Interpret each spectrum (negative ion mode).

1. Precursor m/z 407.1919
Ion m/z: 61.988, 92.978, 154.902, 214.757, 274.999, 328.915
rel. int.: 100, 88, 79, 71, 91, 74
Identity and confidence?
Best ion formula, uncertain: C18H31O10-. A better scan would help confirm this. Much of the strong signal is not assigned to this ion. It comes off at 18.0 min. Collision energy 30.

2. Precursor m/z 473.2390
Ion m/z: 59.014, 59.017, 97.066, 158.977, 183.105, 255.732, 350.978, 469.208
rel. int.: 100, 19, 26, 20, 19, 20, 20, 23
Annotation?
Best ion formula, uncertain: C23H37O10-. Another ion of the same compound would help confirm this. Confidence 0.58. The spectrum may be mixed. It comes off at 18.0 min. Collision energy 30.
Fragment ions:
59.014 C2H3O2-
97.066 C6H9O-

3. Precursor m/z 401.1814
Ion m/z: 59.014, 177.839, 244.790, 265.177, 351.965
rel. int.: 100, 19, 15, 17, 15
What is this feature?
Best ion formula, uncertain: C19H29O9-. A better scan would help confirm this. Confidence 0.82. The spectrum may be mixed. It comes off at 18.0 min. Collision energy 30.
Fragment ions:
59.014 C2H3O2-

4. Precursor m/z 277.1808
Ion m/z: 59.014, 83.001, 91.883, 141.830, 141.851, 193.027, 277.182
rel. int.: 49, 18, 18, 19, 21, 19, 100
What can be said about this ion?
Best ion formula, uncertain: C17H25O3-. A better scan would help confirm this. The spectrum may be mixed. It comes off at 18.0 min. Collision energy 30.

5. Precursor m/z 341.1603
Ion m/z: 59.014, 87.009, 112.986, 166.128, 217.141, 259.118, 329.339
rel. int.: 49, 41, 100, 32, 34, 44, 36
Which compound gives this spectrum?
Best ion formula, uncertain: C17H25O7-. A better scan would help confirm this. The spectrum may be mixed. It comes off at 18.0 min. Collision energy 30.

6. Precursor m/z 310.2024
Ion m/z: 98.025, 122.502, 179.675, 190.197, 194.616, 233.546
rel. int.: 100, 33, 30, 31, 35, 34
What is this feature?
Best ion formula, uncertain: C17H28NO4-. Another ion of the same compound would help confirm this. Much of the strong signal is not assigned to this ion. It comes off at 18.0 min. Collision energy 30.

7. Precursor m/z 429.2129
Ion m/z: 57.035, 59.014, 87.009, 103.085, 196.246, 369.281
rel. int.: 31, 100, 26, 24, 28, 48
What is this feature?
Best ion formula, uncertain: C21H33O9-. A better scan would help confirm this. Confidence 0.74. The spectrum may be mixed. It comes off at 18.0 min. Collision energy 30.
Fragment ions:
57.035 C3H5O-
59.014 C2H3O2-
87.009 C3H3O3-

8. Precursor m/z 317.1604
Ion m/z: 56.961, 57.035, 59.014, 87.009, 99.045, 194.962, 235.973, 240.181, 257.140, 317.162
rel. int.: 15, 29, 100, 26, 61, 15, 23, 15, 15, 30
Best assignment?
Best ion formula, uncertain: C15H25O7-. Confidence 0.84. It comes off at 18.0 min. Collision energy 30.
Fragment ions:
57.035 C3H5O-
59.014 C2H3O2-
87.009 C3H3O3-
99.045 C5H7O2-
257.140 C13H21O5- (loss of C2H4O2)
317.162 C15H25O7- precursor

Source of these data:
Species: Caenorhabditis elegans
Mass spectrometer: Thermo Orbitrap ID-X Tribrid
Genotype: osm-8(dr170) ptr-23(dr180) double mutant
Medium: NGM plates with OP50, 51 mM NaCl
Time: day 1 adult
Method: negative mode lipidomics, C18
Material: whole worms (day 1 adults)
This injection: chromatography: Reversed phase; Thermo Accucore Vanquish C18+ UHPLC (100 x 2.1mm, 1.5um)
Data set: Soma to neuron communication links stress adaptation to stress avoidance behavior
